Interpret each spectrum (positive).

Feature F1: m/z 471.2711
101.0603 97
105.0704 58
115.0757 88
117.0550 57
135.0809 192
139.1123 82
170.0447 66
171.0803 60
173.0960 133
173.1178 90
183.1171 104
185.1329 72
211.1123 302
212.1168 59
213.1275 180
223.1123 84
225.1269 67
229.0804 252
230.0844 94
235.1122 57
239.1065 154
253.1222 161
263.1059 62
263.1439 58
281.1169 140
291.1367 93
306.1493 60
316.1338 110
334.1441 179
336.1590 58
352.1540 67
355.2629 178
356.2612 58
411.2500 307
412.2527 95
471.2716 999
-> Tentative composition C26H40NaO6+. RT 10.2 min.
Annotated peaks: 101.0603 C5H9O2+; 105.0704 C8H9+; 115.0757 C6H11O2+; 117.0550 C5H9O3+; 135.0809 C9H11O+; 139.1123 C9H15O+; 171.0803 C12H11O+; 173.0960 C12H13O+; 173.1178 C9H17O3+; 183.1171 C14H15+; 185.1329 C14H17+; 211.1123 C15H15O+; 213.1275 C15H17O+; 223.1123 C16H15O+; 235.1122 C17H15O+; 239.1065 C16H15O2+; 253.1222 C17H17O2+; 281.1169 C16H18NaO3+ (C10H22O3 lost); 336.1590 C18H24O6+•; 355.2629 C22H36NaO2+ (C4H4O4 lost); 471.2716 C26H40NaO6+ (precursor)

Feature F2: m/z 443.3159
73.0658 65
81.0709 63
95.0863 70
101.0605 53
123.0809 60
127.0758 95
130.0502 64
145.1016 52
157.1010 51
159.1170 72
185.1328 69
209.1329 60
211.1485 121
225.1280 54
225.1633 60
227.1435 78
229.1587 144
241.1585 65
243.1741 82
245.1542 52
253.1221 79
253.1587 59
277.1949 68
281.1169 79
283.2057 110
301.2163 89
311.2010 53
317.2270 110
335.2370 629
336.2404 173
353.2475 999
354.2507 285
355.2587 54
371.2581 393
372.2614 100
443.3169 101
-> Tentative composition C28H43O4+. RT 10.2 min.
Annotated peaks: 73.0658 C4H9O+; 81.0709 C6H9+; 95.0863 C7H11+; 101.0605 C5H9O2+; 123.0809 C8H11O+; 127.0758 C7H11O2+; 145.1016 C11H13+; 157.1010 C12H13+; 159.1170 C12H15+; 185.1328 C14H17+; 209.1329 C16H17+; 211.1485 C16H19+; 225.1280 C16H17O+; 227.1435 C16H19O+; 229.1587 C16H21O+; 241.1585 C17H21O+; 245.1542 C16H21O2+ (C12H22O2 lost); 253.1587 C18H21O+ (C10H22O3 lost); 283.2057 C20H27O+ (C8H16O3 lost); 301.2163 C20H29O2+ (C8H14O2 lost); 311.2010 C21H27O2+ (C7H16O2 lost); 353.2475 C24H33O2+ (C4H10O2 lost); 371.2581 C24H35O3+ (C4H8O lost); 443.3169 C28H43O4+ (precursor)

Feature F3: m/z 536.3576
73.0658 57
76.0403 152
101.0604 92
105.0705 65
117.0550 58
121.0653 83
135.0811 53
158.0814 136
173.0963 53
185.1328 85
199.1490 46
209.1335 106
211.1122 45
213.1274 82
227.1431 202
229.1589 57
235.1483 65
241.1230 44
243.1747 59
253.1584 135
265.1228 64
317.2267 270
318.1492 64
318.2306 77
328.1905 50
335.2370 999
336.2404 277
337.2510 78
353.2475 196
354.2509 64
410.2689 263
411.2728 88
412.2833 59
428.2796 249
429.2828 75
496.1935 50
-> Likely formula C30H49NO7 ([M+H]+, ion C30H50NO7+). RT 10.2 min.

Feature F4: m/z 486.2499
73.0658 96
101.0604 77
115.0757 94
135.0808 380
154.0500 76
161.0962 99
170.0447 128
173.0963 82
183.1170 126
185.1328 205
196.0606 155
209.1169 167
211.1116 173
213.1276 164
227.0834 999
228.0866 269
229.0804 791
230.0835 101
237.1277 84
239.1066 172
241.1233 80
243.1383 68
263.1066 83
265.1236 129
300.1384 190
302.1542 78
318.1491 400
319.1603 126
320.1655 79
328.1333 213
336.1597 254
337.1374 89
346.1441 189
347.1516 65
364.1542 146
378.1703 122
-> Small ions: 135.0808 C9H11O+, 115.0757 C6H11O2+, 101.0604 C5H9O2+, 73.0658 C4H9O+. RT 10.2 min.

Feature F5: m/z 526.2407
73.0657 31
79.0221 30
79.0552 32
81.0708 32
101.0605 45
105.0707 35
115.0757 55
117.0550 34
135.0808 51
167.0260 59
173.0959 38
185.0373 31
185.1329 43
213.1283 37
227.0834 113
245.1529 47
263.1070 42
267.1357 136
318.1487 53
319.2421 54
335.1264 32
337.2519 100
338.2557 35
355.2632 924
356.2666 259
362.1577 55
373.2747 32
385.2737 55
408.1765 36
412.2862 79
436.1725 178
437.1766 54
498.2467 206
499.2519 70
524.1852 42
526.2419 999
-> Composition C27H37NNaO8+; not identified further. This ion alone may not settle the call. RT 10.2 min.

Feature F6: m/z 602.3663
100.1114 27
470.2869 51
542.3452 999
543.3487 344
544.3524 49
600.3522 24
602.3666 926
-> Likely formula C32H53NO8 ([M+Na]+, ion C32H53NNaO8+). A better scan would help confirm this. RT 10.2 min.
Annotated peaks: 542.3452 C30H49NNaO6+ (C2H4O2 lost); 602.3666 C32H53NNaO8+ (precursor)

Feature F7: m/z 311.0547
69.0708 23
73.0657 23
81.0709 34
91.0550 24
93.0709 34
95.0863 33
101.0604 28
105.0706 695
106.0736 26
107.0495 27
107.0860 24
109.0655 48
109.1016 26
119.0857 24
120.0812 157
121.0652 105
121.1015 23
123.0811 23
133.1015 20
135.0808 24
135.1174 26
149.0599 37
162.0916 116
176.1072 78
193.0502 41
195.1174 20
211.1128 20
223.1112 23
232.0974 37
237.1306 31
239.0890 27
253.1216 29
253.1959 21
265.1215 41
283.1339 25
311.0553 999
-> Small ions: 121.0652 C8H9O+, 120.0812 C8H10N+, 109.0655 C7H9O+, 105.0706 C8H9+. Possible markers: 120.0812 (phenylalanine immonium). RT 10.2 min.

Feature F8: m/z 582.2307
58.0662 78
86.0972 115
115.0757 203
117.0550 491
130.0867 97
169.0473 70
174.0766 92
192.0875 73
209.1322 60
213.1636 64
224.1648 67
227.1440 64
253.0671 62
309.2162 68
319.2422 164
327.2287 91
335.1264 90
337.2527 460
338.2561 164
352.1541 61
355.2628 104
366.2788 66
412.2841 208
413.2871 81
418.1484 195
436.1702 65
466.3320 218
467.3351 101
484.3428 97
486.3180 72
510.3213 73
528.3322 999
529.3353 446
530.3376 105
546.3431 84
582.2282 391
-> Composition C29H37NNaO10+; not identified further. This ion alone may not settle the call. RT 10.2 min.

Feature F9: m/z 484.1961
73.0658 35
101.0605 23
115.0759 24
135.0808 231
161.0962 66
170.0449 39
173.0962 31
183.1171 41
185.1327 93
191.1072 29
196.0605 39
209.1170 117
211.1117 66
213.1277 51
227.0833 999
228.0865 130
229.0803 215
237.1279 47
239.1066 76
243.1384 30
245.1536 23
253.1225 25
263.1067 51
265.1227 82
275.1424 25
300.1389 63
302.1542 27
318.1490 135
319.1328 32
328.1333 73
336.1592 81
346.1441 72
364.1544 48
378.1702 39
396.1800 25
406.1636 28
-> Composition C26H30NO8+; not identified further. A better scan would help confirm this. RT 10.2 min.

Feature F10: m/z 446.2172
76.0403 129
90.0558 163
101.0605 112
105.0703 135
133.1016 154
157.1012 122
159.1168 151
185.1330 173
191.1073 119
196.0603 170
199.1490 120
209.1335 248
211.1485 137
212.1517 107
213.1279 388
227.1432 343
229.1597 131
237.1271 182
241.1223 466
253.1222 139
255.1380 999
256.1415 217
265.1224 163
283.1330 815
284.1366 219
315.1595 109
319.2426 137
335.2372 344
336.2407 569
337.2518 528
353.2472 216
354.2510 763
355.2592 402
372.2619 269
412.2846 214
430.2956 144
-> Tentative composition C24H32NO7+. RT 10.2 min.
Annotated peaks: 76.0403 C2H6NO2+; 90.0558 C3H8NO2+; 101.0605 C5H9O2+; 105.0703 C8H9+; 133.1016 C10H13+; 157.1012 C12H13+; 159.1168 C12H15+; 185.1330 C14H17+; 191.1073 C12H15O2+; 196.0603 C9H10NO4+; 199.1490 C15H19+; 209.1335 C16H17+; 211.1485 C16H19+; 213.1279 C15H17O+; 227.1432 C16H19O+; 229.1597 C16H21O+; 241.1223 C16H17O2+; 253.1222 C17H17O2+ (C7H15NO5 lost); 255.1380 C17H19O2+ (C7H13NO5 lost); 265.1224 C18H17O2+ (C6H15NO5 lost); 283.1330 C18H19O3+ (C6H13NO4 lost); 315.1595 C19H23O4+ (C5H9NO3 lost)

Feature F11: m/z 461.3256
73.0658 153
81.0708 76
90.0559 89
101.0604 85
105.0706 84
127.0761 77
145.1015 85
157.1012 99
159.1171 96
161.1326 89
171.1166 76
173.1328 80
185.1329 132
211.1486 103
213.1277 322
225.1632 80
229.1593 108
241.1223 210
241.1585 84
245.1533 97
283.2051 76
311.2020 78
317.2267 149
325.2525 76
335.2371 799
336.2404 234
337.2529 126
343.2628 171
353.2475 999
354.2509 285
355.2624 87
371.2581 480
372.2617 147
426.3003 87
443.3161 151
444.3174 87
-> Composition C28H45O5+; not identified further. Much of the strong signal is not assigned to this ion. RT 10.2 min.

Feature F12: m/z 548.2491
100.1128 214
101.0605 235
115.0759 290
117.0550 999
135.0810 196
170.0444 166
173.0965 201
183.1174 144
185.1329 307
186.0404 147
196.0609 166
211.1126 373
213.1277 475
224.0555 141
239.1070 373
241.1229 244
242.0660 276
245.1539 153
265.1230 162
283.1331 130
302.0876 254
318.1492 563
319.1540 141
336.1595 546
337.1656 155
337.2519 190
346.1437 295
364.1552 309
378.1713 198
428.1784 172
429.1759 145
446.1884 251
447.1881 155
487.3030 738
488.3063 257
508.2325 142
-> Small ions: 135.0810 C9H11O+, 117.0550 C5H9O3+, 115.0759 C6H11O2+, 101.0605 C5H9O2+, 100.1128 C6H14N+. RT 10.2 min.

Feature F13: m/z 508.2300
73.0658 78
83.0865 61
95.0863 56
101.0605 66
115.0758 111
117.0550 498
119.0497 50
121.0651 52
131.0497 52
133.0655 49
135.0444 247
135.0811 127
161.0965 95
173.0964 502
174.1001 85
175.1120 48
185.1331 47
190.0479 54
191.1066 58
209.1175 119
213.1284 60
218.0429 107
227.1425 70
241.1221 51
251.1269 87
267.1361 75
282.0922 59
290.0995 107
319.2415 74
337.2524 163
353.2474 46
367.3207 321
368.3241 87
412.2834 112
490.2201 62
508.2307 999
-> Mass differences fit H2O to 490.2201. Small ions: 135.0811 C9H11O+, 121.0651 C8H9O+, 117.0550 C5H9O3+, 115.0758 C6H11O2+, 101.0605 C5H9O2+, 95.0863 C7H11+, 83.0865 C6H11+. RT 10.2 min.

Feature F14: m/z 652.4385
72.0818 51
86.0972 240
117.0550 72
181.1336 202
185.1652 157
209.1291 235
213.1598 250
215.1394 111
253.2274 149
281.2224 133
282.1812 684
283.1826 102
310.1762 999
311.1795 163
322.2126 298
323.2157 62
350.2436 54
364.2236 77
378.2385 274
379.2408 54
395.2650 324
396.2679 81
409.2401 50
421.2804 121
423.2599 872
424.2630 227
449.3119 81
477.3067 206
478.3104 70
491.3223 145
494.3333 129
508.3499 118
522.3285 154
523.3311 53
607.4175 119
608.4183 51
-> Likely formula C32H54N6O7 ([M+NH4]+, ion C32H58N7O7+). RT 10.2 min.
Annotated peaks: 72.0818 C4H10N+; 86.0972 C5H12N+; 117.0550 C5H9O3+; 181.1336 C10H17N2O+; 185.1652 C10H21N2O+; 209.1291 C11H17N2O2+; 213.1598 C11H21N2O2+; 215.1394 C10H19N2O3+; 364.2236 C19H30N3O4+; 423.2599 C19H33N7O4+•; 477.3067 C20H41N6O7+ (C12H17N lost); 491.3223 C21H43N6O7+ (C11H15N lost); 494.3333 C20H44N7O7+ (C12H14 lost); 508.3499 C26H46N5O5+ (C6H12N2O2 lost); 522.3285 C26H44N5O6+ (C6H14N2O lost); 607.4175 C31H55N6O6+ (CH3NO lost)

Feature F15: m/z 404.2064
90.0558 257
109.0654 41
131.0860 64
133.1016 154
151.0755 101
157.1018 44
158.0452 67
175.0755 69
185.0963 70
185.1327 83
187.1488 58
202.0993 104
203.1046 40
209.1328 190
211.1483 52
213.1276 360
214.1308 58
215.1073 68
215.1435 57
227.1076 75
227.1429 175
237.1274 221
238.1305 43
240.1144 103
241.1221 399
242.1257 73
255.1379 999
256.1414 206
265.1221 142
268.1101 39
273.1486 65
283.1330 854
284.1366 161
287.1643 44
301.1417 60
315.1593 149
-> Likely formula C22H29NO6 ([M+H]+, ion C22H30NO6+). RT 10.2 min.
Annotated peaks: 90.0558 C3H8NO2+; 109.0654 C7H9O+; 131.0860 C10H11+; 133.1016 C10H13+; 151.0755 C9H11O2+; 157.1018 C12H13+; 158.0452 C6H8NO4+; 175.0755 C11H11O2+; 185.0963 C13H13O+; 185.1327 C14H17+; 187.1488 C14H19+; 202.0993 C13H14O2+•; 209.1328 C16H17+ (C6H13NO6 lost); 211.1483 C16H19+ (C6H11NO6 lost); 213.1276 C15H17O+ (C7H13NO5 lost); 215.1073 C14H15O2+ (C8H15NO4 lost); 215.1435 C15H19O+ (C7H11NO5 lost); 227.1076 C15H15O2+ (C7H15NO4 lost); 227.1429 C16H19O+ (C6H11NO5 lost); 237.1274 C17H17O+ (C5H13NO5 lost); 240.1144 C16H16O2+•; 255.1379 C17H19O2+ (C5H11NO4 lost); 273.1486 C17H21O3+ (C5H9NO3 lost); 283.1330 C18H19O3+ (C4H11NO3 lost); 287.1643 C18H23O3+ (C4H7NO3 lost); 315.1593 C19H23O4+ (C3H7NO2 lost)

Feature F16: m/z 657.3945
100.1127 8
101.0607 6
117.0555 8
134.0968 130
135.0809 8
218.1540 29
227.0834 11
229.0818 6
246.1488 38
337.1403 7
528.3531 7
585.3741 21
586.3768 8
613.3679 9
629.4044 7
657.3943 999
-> Likely formula C32H54N6O7 ([M+Na]+, ion C32H54N6NaO7+). This ion alone may not settle the call. RT 10.2 min.
Annotated peaks: 100.1127 C6H14N+; 101.0607 C5H9O2+; 117.0555 C5H9O3+; 134.0968 C9H12N+; 135.0809 C9H11O+; 218.1540 C14H20NO+; 528.3531 C27H47N5NaO4+ (C5H7NO3 lost); 585.3741 C29H50N6NaO5+ (C3H4O2 lost); 629.4044 C31H54N6NaO6+ (CO lost); 657.3943 C32H54N6NaO7+ (precursor)

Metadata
Species: Fusarium fujikuroi
MS platform: Q Exactive
This injection: treatment: conditioned medium of R. solanacearum ΔrmyA mutant (no ralsolamycin); medium: low-nitrogen ICI medium (6 mM NH4NO3); material: culture extract
Dataset: Fusarium
Tags: Co-Culture 10% ICI 100% ICI
Accession: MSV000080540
